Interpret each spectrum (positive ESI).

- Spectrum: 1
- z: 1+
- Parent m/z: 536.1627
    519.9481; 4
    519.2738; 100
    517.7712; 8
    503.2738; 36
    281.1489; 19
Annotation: Likely siloxane background ion. A better scan would help confirm this. Retention time: 38.5 min.

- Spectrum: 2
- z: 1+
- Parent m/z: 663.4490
    663.4563; 4 (C42H64O4P+ precursor)
    607.3909; 26 (C38H56O4P+ (C4H8 lost))
    551.3274; 77 (C34H48O4P+)
    495.2641; 100 (C30H40O4P+)
    439.2020; 13 (C26H32O4P+)
    184.0728; 4
Annotation: Likely Tris(2,4-di-tert-butylphenyl)phosphate, CC(C)(C)c1ccc(OP(=O)(Oc2ccc(C(C)(C)C)cc2C(C)(C)C)Oc2ccc(C(C)(C)C)cc2C(C)(C)C)c(C(C)(C)C)c1 (C42H63O4P, [M+H]+). Class: Organic phosphoric acids and derivatives. Retention time: 39.3 min.
Candidates for C42H63O4P [M+H]+, with the chance of each: Tris(2,4-di-tert-butylphenyl)phosphate, CC(C)(C)c1ccc(OP(=O)(Oc2ccc(C(C)(C)C)cc2C(C)(C)C)Oc2ccc(C(C)(C)C)cc2C(C)(C)C)c(C(C)(C)C)c1: 80%; tris(3,5-ditert-butylphenyl) phosphate, CC(C)(C)c1cc(OP(=O)(Oc2cc(C(C)(C)C)cc(C(C)(C)C)c2)Oc2cc(C(C)(C)C)cc(C(C)(C)C)c2)cc(C(C)(C)C)c1: 4%; something else: 16%

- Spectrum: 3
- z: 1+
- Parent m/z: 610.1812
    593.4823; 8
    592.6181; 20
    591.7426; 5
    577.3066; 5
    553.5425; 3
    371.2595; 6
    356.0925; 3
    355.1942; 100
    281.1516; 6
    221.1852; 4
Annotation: Likely siloxane background ion. A better scan would help confirm this. Retention time: 39.4 min.

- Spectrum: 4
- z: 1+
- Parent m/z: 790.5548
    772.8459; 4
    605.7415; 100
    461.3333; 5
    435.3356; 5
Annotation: Ion formula probably C42H81NO10P+. A better scan would help confirm this. Some main peaks are unassigned, so the spectrum may be mixed. Retention time: 40.5 min.

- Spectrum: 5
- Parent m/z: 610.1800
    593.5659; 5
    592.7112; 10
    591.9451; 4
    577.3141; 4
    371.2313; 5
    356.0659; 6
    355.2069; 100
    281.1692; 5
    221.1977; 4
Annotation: Likely siloxane background ion. A better scan would help confirm this. Retention time: 41.2 min.

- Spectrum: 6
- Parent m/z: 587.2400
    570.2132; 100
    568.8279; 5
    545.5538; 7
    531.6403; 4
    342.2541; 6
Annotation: Mass differences fit NH3 to 570.2132. Formula candidates: C30H39N2O8S+ (score 0.23, explains 30%); C33H36ClN4O4+ (score 0.09, explains 30%). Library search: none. Retention time: 41.4 min.

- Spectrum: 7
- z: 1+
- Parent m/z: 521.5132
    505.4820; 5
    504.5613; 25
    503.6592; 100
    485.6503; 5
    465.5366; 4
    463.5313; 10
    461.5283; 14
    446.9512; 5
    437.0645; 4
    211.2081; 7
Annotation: Likely inorganic or metal-containing ion. Retention time: 42.5 min.

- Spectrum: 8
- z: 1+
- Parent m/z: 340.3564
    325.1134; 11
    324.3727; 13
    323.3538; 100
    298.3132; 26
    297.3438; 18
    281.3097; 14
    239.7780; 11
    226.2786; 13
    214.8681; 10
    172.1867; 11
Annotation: Ion formula probably C22H46NO+. Retention time: 43.1 min.

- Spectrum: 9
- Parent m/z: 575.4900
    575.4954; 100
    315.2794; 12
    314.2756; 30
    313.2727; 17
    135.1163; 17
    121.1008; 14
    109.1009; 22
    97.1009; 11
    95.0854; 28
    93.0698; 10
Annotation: Small ions: 135.1163 C10H15+, 121.1008 C9H13+, 109.1009 C8H13+, 97.1009 C7H13+, 95.0854 C7H11+, 93.0698 C7H9+. No confident formula. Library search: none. Retention time: 45.0 min.

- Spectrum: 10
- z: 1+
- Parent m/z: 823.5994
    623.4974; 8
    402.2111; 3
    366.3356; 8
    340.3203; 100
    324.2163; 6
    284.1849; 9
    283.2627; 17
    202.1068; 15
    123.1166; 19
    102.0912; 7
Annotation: Small ions: 123.1166 C9H15+, 102.0912 C5H12NO+. No confident formula. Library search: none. Retention time: 45.5 min.

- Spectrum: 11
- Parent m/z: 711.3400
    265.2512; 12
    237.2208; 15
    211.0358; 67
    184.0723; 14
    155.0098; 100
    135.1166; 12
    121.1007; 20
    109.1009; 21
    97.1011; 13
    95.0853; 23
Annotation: Small ions: 135.1166 C10H15+, 121.1007 C9H13+, 109.1009 C8H13+, 97.1011 C7H13+, 95.0853 C7H11+. No confident formula. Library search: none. Retention time: 45.5 min.

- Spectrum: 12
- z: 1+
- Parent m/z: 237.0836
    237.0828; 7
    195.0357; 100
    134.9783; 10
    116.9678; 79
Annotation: Likely calcium adduct ion: CaC8H21O3S+. Retention time: 45.7 min.

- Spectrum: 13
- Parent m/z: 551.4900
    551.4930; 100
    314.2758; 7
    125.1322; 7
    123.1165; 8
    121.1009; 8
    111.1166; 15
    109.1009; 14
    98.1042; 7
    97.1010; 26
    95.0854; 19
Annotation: Small ions: 125.1322 C9H17+, 123.1165 C9H15+, 121.1009 C9H13+, 111.1166 C8H15+, 109.1009 C8H13+, 97.1010 C7H13+, 95.0854 C7H11+. No confident formula. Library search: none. Retention time: 46.4 min.

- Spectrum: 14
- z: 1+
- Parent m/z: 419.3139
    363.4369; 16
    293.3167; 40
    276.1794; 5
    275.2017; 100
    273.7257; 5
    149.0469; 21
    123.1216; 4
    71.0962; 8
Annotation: Ion formula C26H43O4+; adduct and structure open. A better scan would help confirm this. Retention time: 46.9 min.

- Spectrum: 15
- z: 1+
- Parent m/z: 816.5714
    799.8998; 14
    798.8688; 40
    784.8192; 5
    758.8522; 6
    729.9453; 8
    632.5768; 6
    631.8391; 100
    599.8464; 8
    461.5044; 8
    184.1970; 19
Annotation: Ion formula probably C44H83NO10P+. Some main peaks are unassigned, so the spectrum may be mixed. Retention time: 47.6 min.

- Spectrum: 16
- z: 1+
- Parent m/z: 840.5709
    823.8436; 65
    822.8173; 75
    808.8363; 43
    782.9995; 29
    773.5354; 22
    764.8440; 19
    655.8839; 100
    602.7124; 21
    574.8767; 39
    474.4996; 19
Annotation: Ion formula probably C46H83NO10P+. Some main peaks are unassigned, so the spectrum may be mixed. Retention time: 48.0 min.

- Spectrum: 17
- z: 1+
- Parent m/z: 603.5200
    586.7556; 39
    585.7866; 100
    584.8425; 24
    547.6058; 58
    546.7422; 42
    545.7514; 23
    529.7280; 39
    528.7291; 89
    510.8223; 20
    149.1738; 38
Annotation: Likely inorganic or metal-containing ion. Retention time: 48.0 min.

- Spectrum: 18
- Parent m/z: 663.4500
    663.4529; 16 (C42H64O4P+ precursor)
    607.3917; 58 (C38H56O4P+ (C4H8 lost))
    551.3289; 100 (C34H48O4P+)
    522.4600; 4
    495.2646; 65 (C30H40O4P+)
    439.2021; 5 (C26H32O4P+)
    184.0727; 16
Annotation: Likely Tris(2,4-di-tert-butylphenyl)phosphate, CC(C)(C)c1ccc(OP(=O)(Oc2ccc(C(C)(C)C)cc2C(C)(C)C)Oc2ccc(C(C)(C)C)cc2C(C)(C)C)c(C(C)(C)C)c1 (C42H63O4P, [M+H]+). Class: Organic phosphoric acids and derivatives. Retention time: 49.0 min.
Candidates for C42H63O4P [M+H]+, with the chance of each: Tris(2,4-di-tert-butylphenyl)phosphate, CC(C)(C)c1ccc(OP(=O)(Oc2ccc(C(C)(C)C)cc2C(C)(C)C)Oc2ccc(C(C)(C)C)cc2C(C)(C)C)c(C(C)(C)C)c1: 79%; tris(3,5-ditert-butylphenyl) phosphate, CC(C)(C)c1cc(OP(=O)(Oc2cc(C(C)(C)C)cc(C(C)(C)C)c2)Oc2cc(C(C)(C)C)cc(C(C)(C)C)c2)cc(C(C)(C)C)c1: 4%; something else: 17%

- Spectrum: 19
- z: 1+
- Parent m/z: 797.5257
    459.2468; 14 (C21H41NaO7P+)
    361.2703; 6 (C21H38NaO3+)
    339.2888; 100 (C21H39O3+)
    265.2518; 3
    195.0025; 7 (C3H9NaO6P+)
    135.1165; 4
    121.1009; 4 (C9H13+)
    120.9659; 35
    97.1011; 4
    95.0854; 5 (C7H11+)
Annotation: Ion formula probably C42H79NaO10P+. Retention time: 49.4 min.

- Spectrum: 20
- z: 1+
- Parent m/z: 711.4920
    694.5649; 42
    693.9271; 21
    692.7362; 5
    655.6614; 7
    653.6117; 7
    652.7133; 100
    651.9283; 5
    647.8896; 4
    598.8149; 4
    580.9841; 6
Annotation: Ion formula probably C40H72O8P+. This ion alone may not settle the call. Some main peaks are unassigned, so the spectrum may be mixed. Retention time: 49.5 min.

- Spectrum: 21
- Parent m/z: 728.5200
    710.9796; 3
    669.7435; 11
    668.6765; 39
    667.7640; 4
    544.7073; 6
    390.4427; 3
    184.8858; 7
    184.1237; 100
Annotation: Tentatively the lipid PC 32:3 (C40H74NO8P, [M+H]+). Retention time: 49.9 min.

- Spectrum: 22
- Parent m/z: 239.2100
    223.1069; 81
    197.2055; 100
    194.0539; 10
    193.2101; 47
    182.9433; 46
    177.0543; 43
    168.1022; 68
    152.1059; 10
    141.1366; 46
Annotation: Ion formula C14H27N2O+; adduct and structure open. A better scan would help confirm this. Some main peaks are unassigned, so the spectrum may be mixed. Retention time: 50.0 min.

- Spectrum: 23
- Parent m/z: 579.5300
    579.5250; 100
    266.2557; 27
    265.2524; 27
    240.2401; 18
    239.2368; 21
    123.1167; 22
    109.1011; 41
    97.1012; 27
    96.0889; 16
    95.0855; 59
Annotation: Small ions: 123.1167 C9H15+, 109.1011 C8H13+, 97.1012 C7H13+, 95.0855 C7H11+. Formula candidates: C37H71O4+ (score 0.22, explains 69%). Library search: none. Retention time: 50.0 min.

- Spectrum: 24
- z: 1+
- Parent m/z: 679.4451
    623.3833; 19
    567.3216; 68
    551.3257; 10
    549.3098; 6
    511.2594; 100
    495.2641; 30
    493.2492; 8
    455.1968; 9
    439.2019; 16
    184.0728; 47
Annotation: Mass differences fit C4H8 to 623.3833. Formula candidates: C44H59N2O4+ (score 0.22, explains 96%). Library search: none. Retention time: 50.3 min.

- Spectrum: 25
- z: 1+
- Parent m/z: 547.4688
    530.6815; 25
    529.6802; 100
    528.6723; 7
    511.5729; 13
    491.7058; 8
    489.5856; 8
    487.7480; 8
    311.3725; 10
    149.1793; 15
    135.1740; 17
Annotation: Ion formula C35H63O4+; adduct and structure open. A better scan would help confirm this. Retention time: 50.3 min.

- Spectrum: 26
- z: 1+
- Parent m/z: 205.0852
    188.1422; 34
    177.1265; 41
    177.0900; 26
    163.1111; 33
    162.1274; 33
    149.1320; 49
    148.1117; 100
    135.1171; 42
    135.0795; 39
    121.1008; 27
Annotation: Ion formula probably C12H13O3+. This spectrum alone may not be enough to confirm it. Retention time: 51.1 min.

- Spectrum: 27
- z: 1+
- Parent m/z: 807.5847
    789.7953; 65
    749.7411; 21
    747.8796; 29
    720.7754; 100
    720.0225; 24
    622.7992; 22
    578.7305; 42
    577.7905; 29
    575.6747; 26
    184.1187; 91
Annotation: Ion formula probably C42H84N2O10P+. A better scan would help confirm this. Some main peaks are unassigned, so the spectrum may be mixed. Retention time: 51.1 min.

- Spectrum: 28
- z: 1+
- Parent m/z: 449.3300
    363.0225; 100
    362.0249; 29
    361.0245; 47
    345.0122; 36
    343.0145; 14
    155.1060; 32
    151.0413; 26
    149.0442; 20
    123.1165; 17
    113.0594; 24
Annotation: Small ions: 123.1165 C9H15+, 113.0594 C6H9O2+. No confident formula. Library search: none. Retention time: 51.3 min.

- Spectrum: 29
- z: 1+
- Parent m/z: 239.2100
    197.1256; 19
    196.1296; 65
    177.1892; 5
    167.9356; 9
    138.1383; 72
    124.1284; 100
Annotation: Ion formula C14H27N2O+; adduct and structure open. A better scan would help confirm this. Some main peaks are unassigned, so the spectrum may be mixed. Retention time: 51.3 min.

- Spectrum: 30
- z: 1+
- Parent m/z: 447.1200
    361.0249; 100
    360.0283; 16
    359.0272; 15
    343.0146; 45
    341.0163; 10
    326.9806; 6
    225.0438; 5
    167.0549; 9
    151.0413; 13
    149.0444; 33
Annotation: Formula candidates: C21H23N2O7S+ (score 0.39, explains 78%). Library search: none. Retention time: 51.3 min.

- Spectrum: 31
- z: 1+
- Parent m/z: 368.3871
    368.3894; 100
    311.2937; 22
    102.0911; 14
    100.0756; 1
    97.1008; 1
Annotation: Ion formula probably C24H50NO+. A better scan would help confirm this. Retention time: 52.4 min.

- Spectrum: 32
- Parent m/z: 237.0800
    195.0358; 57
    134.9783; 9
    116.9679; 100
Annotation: Likely calcium adduct ion: CaC8H21O3S+. Retention time: 53.5 min.

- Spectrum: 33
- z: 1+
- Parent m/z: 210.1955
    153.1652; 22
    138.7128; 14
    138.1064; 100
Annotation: Ion formula C12H24N3+; adduct and structure open. A better scan would help confirm this. Some main peaks are unassigned, so the spectrum may be mixed. Retention time: 54.1 min.

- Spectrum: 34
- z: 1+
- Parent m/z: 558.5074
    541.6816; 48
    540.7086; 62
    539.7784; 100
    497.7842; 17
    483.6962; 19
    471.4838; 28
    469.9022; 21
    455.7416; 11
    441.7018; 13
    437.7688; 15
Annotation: Likely inorganic or metal-containing ion. Retention time: 54.3 min.

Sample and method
Species: Homo sapiens
Acquired on: LTQ Orbitrap Velos
Sample metadata: treatment: icMERS-CoV infection; method: lipidomics LC-MS/MS positive mode, HSS T3 column, LTQ Orbitrap Velos; time: 36 h; material: primary human airway epithelial cells
Study: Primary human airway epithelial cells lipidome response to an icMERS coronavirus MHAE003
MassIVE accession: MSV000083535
